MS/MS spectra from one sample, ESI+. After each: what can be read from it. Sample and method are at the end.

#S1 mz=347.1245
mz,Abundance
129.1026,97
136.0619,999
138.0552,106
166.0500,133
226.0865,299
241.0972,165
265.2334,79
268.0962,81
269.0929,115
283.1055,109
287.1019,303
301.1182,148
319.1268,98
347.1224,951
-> Ion formula probably C17H19N2O6+. RT = 2.7 min.
Fragment ions: 129.1026: C6H13N2O+; 138.0552: C7H8NO2+; 166.0500: C8H8NO3+; 226.0865: C14H12NO2+; 241.0972: C14H13N2O2+; 268.0962: C16H14NO3+ loss of CH5NO3; 269.0929: C15H13N2O3+ loss of C2H6O3; 283.1055: C13H17NO6+•; 287.1019: C15H15N2O4+ loss of C2H4O2; 301.1182: C16H17N2O4+ loss of CH2O2; 347.1224: precursor
Chance of each structure for C17H18N2O6 [M+H]+: 13% O=Cc1cc(CCC(=O)O)c(Cc2[nH]c(C=O)cc2CCC(=O)O)[nH]1; 87% not listed

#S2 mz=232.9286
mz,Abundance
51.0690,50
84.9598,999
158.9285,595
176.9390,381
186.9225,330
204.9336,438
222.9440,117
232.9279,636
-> Likely inorganic or metal-containing ion. RT = 2.8 min

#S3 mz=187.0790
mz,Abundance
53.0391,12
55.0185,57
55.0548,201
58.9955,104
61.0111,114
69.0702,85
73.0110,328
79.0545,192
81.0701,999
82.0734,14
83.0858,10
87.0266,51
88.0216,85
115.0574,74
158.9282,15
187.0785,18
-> Ion formula probably C9H15O2S+. RT = 2.8 min.
Fragment ions: 55.0185: C3H3O+; 55.0548: C4H7+; 58.9955: C2H3S+; 61.0111: C2H5S+; 69.0702: C5H9+; 73.0110: C3H5S+; 79.0545: C6H7+; 81.0701: C6H9+; 87.0266: C4H7S+; 115.0574: C6H11S+ loss of C3H4O2; 187.0785: precursor

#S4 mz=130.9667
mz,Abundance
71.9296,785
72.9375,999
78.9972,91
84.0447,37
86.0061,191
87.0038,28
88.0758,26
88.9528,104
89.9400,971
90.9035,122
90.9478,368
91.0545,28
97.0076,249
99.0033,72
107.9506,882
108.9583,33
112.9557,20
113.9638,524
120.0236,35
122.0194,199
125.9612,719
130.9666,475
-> Likely iron adduct ion: FeC2H5NO2+. RT = 2.9 min

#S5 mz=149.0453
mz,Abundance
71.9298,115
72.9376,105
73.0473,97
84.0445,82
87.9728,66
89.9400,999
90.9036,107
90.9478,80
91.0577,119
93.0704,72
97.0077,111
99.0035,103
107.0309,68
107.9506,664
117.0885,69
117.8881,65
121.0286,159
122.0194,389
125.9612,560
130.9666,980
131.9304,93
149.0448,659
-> Fragments with one fitting formula: 84.0445 C4H6NO+. RT = 2.9 min

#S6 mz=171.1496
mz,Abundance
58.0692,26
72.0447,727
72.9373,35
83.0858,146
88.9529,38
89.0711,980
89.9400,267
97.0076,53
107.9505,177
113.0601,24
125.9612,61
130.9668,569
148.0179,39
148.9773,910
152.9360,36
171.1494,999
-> Tentatively 3-Cyclohexyl-1,1-dimethylurea, CN(C)C(=O)NC1CCCCC1 (C9H18N2O, [M+H]+). RT = 2.9 min

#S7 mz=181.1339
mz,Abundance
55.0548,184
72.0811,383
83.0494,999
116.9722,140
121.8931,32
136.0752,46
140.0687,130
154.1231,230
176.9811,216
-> Ion C10H17N2O+, likely [M+H]+ of C10H16N2O; structure open. RT = 3.0 min.
Fragment ions: 55.0548: C4H7+; 72.0811: C4H10N+; 83.0494: C5H7O+ loss of C5H10N2; 136.0752: C8H10NO+ loss of C2H7N; 154.1231: C9H16NO+ loss of HCN

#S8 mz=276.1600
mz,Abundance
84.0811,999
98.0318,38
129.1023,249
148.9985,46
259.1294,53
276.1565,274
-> Fragments with one fitting formula: 129.1023 C6H13N2O+, 84.0811 C5H10N+. Candidate ion formulas, none certain: C16H22NO3+ (47% of fragment height). RT = 3.0 min

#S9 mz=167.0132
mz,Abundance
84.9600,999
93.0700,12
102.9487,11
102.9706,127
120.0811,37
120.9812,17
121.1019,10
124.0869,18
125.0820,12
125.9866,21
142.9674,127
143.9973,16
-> Likely calcium adduct ion: CaC5H7N2O2+. RT = 3.0 min

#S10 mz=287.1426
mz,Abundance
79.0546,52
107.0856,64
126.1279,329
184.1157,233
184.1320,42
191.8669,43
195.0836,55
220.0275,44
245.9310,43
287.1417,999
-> Ion C13H23N2O3S+, likely [M+H]+ of C13H22N2O3S; structure open. A better scan would help confirm this. RT = 3.1 min.
Fragment ions: 79.0546: C6H7+; 107.0856: C8H11+; 126.1279: C8H16N+; 184.1157: C10H18NS+; 195.0836: C11H15OS+ loss of C2H8N2O2; 287.1417: precursor

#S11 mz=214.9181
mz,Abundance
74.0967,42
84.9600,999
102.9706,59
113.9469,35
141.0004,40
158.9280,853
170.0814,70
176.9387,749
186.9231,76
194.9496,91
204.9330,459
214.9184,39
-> Likely inorganic or metal-containing ion. RT = 3.1 min

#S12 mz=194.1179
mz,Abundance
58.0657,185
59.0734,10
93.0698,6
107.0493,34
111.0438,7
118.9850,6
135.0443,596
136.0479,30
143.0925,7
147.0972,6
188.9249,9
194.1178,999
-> Tentatively (4-carboxyphenyl)methyl-trimethylazanium, C[N+](C)(C)Cc1ccc(C(=O)O)cc1 (C11H16NO2, [M]+). RT = 3.2 min.
Fragment ions: 58.0657: C3H8N+; 107.0493: C7H7O+ loss of C4H9NO; 135.0443: C8H7O2+ loss of C3H9N; 194.1178: precursor
Chance of each structure for C11H16NO2 [M]+: 58% (4-carboxyphenyl)methyl-trimethylazanium, C[N+](C)(C)Cc1ccc(C(=O)O)cc1; 6% (3-carboxyphenyl)methyl-trimethylazanium, C[N+](C)(C)Cc1cccc(C(=O)O)c1; 36% not listed

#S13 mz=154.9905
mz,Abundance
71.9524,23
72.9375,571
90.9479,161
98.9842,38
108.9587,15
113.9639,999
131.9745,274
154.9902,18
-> Likely inorganic or metal-containing ion. RT = 3.2 min

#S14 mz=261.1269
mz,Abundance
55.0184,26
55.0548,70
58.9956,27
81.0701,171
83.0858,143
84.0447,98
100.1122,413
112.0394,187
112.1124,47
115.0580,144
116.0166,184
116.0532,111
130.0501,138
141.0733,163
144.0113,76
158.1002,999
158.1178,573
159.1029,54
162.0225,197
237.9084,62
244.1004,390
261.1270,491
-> Tentatively 2-[(2-pentyl-1,3-thiazolidine-4-carbonyl)amino]acetic acid, CCCCCC1NC(C(=O)NCC(=O)O)CS1 or a related isomer (C11H20N2O3S, [M+H]+). Class: Carboxylic acids and derivatives. RT = 3.2 min.
Fragment ions: 55.0548: C4H7+; 81.0701: C6H9+; 83.0858: C6H11+; 84.0447: C4H6NO+; 100.1122: C6H14N+; 112.0394: C5H6NO2+; 112.1124: C7H14N+; 115.0580: C6H11S+; 116.0166: C4H6NOS+; 116.0532: C5H10NS+; 130.0501: C5H8NO3+; 141.0733: C8H13S+; 144.0113: C5H6NO2S+; 158.1002: C8H16NS+; 158.1178: C8H16NO2+; 162.0225: C5H8NO3S+ loss of C6H13N; 244.1004: C11H18NO3S+ loss of NH3; 261.1270: precursor
Chance of each structure for C11H20N2O3S [M+H]+: 66% 2-[(2-pentyl-1,3-thiazolidine-4-carbonyl)amino]acetic acid, CCCCCC1NC(C(=O)NCC(=O)O)CS1; 34% not listed

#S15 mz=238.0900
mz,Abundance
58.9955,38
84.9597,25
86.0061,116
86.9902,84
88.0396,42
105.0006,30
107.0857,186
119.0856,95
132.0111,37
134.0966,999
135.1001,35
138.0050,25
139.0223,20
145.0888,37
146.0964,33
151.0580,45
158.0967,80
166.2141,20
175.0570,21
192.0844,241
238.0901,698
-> Tentatively 2-(3,4-dimethylphenyl)-1,3-thiazolidine-4-carboxylic acid, Cc1ccc(C2NC(C(=O)O)CS2)cc1C or a related isomer (C12H15NO2S, [M+H]+). Class: Carboxylic acids and derivatives. RT = 3.2 min.
Fragment ions: 86.0061: C3H4NS+; 86.9902: C3H3OS+; 88.0396: C3H6NO2+; 107.0857: C8H11+; 119.0856: C9H11+; 134.0966: C9H12N+; 151.0580: C9H11S+ loss of C3H5NO2; 158.0967: C11H12N+ loss of CH4O2S; 192.0844: C11H14NS+ loss of CH2O2; 238.0901: precursor
Chance of each structure for C12H15NO2S [M+H]+: 30% 2-(3,5-dimethylphenyl)-1,3-thiazolidine-4-carboxylic acid, Cc1cc(C)cc(C2NC(C(=O)O)CS2)c1; 27% 2-(3,4-dimethylphenyl)-1,3-thiazolidine-4-carboxylic acid, Cc1ccc(C2NC(C(=O)O)CS2)cc1C; 3% 2-(2,5-dimethylphenyl)-1,3-thiazolidine-4-carboxylic acid, Cc1ccc(C)c(C2NC(C(=O)O)CS2)c1; 40% not listed

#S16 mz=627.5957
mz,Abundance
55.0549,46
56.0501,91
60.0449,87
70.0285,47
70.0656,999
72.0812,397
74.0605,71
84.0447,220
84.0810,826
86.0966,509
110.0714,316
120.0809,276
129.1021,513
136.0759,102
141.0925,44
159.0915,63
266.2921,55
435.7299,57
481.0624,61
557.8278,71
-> Fragments with one fitting formula: 159.0915 C10H11N2+, 136.0759 C8H10NO+, 129.1021 C6H13N2O+, 120.0809 C8H10N+, 110.0714 C5H8N3+, 86.0966 C5H12N+, 84.0810 C5H10N+, 84.0447 C4H6NO+, 74.0605 C3H8NO+, 72.0812 C4H10N+, 70.0656 C4H8N+, 60.0449 C2H6NO+, 56.0501 C3H6N+. RT = 3.2 min

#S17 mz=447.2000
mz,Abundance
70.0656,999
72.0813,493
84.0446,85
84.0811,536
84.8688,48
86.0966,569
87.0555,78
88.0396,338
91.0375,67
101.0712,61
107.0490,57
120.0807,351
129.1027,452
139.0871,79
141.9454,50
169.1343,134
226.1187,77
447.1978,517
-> Fragments with one fitting formula: 169.1343 C9H17N2O+, 139.0871 C7H11N2O+, 129.1027 C6H13N2O+, 120.0807 C8H10N+, 107.0490 C7H7O+, 101.0712 C4H9N2O+, 88.0396 C3H6NO2+, 87.0555 C3H7N2O+, 86.0966 C5H12N+, 84.0811 C5H10N+, 84.0446 C4H6NO+, 72.0813 C4H10N+, 70.0656 C4H8N+. RT = 3.3 min

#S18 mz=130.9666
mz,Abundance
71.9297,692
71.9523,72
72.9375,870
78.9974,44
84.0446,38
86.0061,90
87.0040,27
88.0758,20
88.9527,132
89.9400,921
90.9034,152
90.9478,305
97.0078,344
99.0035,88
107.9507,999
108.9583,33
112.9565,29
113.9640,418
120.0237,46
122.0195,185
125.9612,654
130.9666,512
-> Likely iron adduct ion: FeC2H5NO2+. RT = 3.4 min

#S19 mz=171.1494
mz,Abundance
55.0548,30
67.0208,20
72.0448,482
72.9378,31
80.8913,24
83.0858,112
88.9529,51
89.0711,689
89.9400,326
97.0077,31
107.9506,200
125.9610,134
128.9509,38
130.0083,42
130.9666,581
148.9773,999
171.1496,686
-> Ion formula probably C9H19N2O+. Much of the strong signal is not assigned to this ion. RT = 3.4 min

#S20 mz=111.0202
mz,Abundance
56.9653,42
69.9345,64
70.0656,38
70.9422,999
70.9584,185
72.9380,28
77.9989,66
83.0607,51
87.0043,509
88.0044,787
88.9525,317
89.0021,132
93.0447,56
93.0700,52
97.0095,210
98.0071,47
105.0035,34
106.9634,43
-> Unknown. RT = 3.5 min

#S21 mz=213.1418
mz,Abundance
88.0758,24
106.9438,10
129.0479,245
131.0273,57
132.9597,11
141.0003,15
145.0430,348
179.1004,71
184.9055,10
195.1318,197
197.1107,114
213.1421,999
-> Losses from the precursor: H2O to 195.1318. RT = 3.6 min

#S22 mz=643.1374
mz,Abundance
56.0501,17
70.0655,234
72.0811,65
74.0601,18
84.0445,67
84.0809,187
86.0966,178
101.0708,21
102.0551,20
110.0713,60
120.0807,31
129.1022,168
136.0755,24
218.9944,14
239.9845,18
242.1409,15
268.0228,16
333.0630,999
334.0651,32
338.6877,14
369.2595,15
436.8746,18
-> Likely Sulfadimethoxine, COc1cc(NS(=O)(=O)c2ccc(N)cc2)nc(OC)n1 (C12H14N4O4S, [2M+Na]+). Class: Benzene and substituted derivatives. Another ion of the same compound would help confirm this. RT = 3.6 min.
Fragment ions: 70.0655: C4H8N+; 72.0811: C4H10N+; 84.0445: C4H6NO+; 84.0809: C5H10N+; 86.0966: C5H12N+; 110.0713: C5H8N3+; 129.1022: C6H13N2O+

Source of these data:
Organism: Mus musculus
Acquired on: Q Exactive
Preparation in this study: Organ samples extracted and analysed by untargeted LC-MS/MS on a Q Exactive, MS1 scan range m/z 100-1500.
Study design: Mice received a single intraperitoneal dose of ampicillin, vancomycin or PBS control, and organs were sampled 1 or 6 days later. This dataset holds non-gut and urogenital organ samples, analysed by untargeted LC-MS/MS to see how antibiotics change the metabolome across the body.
Sex: female
Material: brain
Dataset: ABX 3D Mouse Plates 22-28
